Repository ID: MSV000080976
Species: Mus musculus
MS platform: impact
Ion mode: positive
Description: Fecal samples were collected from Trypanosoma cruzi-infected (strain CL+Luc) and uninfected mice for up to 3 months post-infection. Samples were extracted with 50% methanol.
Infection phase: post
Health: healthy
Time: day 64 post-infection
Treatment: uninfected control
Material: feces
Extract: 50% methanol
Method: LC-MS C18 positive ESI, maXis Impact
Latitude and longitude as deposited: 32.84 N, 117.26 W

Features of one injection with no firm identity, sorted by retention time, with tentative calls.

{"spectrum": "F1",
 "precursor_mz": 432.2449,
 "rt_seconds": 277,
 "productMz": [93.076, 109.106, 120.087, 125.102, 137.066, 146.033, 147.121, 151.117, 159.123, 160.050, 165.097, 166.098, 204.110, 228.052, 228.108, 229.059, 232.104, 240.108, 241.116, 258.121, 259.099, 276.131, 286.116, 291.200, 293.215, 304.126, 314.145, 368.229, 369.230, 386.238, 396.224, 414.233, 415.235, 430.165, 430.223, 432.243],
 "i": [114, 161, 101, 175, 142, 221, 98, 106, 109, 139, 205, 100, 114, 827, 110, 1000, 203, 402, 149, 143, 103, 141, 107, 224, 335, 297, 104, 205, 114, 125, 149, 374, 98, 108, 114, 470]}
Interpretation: Precursor loses H2O to 414.233, 2 H2O to 396.224, CH2O2 to 386.238, CH2O2 + H2O to 368.229.

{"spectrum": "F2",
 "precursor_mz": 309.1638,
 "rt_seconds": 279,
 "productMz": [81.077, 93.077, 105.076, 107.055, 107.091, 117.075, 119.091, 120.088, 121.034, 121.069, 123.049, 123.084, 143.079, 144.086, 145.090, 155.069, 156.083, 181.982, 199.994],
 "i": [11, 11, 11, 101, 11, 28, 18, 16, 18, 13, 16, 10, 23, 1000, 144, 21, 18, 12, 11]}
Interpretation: Formula candidates: C16H25N2O2S+ 0.15.

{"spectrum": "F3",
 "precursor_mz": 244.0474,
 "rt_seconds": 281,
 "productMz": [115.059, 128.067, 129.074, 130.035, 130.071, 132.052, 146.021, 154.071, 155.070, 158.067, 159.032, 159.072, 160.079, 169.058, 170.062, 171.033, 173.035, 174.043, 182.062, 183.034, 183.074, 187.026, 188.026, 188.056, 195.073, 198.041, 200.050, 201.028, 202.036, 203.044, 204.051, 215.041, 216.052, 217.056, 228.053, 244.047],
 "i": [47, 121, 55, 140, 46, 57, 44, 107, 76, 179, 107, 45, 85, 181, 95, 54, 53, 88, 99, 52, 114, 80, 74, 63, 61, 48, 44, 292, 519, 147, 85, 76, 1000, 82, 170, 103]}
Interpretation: Precursor loses CO to 216.052, C2H2O to 202.036. Formula candidates: C10H14NO2S2+ 0.47.

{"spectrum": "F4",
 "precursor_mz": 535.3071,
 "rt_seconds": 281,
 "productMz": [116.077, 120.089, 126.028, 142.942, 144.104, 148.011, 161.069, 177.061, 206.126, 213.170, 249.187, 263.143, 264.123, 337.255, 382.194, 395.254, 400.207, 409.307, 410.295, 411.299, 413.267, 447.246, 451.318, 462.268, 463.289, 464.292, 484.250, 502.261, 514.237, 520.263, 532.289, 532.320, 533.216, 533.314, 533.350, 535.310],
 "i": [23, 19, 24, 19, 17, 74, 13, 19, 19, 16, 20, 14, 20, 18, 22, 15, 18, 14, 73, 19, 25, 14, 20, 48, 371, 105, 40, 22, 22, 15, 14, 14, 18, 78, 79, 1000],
 "ion": ["", "", "", "", "", "", "", "C7H13O3S+", "", "C13H25S+", "C16H25O2+", "", "C14H18NO4+", "", "C16H32NO7S+ loss of C9H15NO", "C21H35N2O5+ loss of C4H12O3S", "", "", "", "", "", "", "C25H43N2O5+ loss of H4O3S", "", "C22H43N2O6S+ loss of C3H4O2", "", "", "", "", "", "", "", "", "", "", "precursor"]}
Interpretation: Ion C25H47N2O8S+, likely [M+H]+ of C25H46N2O8S; structure open. A better scan would help confirm this. (p = 0.76).
Candidates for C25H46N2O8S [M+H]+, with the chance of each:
  C[N+](C)(C)CC(CC(=O)[O-])OC(=O)CCCCCCCC=CCCCCCC(=O)NCCS(=O)(=O)O (in silico): 0.16
  not listed: 0.84

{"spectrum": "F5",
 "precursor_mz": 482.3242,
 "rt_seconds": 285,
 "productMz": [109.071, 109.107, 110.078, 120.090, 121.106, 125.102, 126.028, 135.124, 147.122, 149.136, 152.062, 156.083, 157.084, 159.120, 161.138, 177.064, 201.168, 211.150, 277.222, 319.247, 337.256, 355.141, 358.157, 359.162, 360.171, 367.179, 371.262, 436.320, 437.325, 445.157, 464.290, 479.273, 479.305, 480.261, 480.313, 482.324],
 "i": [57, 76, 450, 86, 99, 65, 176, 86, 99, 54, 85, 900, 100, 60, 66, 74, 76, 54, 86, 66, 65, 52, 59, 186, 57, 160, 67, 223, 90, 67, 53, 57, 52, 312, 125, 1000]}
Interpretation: Precursor loses CH2O2 to 436.320. Fragments with one fitting formula: 156.083 C11H10N+.

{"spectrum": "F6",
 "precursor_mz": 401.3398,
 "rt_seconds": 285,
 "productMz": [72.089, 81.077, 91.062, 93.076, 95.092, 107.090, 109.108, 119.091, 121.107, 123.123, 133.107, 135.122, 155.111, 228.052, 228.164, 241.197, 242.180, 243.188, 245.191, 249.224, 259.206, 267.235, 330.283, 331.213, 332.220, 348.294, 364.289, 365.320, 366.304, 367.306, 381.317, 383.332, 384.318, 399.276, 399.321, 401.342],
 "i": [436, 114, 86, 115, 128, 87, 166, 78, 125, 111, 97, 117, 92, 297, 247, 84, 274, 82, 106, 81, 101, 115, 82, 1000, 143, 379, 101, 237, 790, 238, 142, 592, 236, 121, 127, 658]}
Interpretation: Ion C22H45N2O4+, likely [M+H]+ of C22H44N2O4; structure open. Some main peaks are unassigned, so the spectrum may be mixed.

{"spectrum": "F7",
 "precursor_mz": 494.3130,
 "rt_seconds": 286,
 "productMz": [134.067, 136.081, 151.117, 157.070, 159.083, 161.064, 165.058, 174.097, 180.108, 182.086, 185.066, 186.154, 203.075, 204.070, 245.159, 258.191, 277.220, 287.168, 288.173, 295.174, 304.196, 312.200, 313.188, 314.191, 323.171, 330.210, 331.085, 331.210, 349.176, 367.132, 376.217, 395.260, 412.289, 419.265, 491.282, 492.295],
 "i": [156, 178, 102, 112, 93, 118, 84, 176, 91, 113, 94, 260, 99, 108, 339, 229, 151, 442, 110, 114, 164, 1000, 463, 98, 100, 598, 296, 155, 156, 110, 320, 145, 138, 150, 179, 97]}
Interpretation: Best ion formula, uncertain: C27H44NO7+. This spectrum alone may not be enough to confirm it.

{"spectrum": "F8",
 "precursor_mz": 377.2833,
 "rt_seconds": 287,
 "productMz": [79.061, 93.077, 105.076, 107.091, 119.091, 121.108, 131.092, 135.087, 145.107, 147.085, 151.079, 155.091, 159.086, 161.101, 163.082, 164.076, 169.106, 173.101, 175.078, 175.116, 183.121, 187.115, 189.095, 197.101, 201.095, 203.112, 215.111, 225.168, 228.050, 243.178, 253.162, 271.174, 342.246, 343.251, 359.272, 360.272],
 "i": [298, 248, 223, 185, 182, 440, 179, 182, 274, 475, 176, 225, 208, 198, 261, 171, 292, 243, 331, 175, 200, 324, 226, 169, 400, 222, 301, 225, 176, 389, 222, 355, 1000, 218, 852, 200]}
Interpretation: Best ion formula, uncertain: C22H37N2O3+. A better scan would help confirm this. Some main peaks are unassigned, so the spectrum may be mixed.
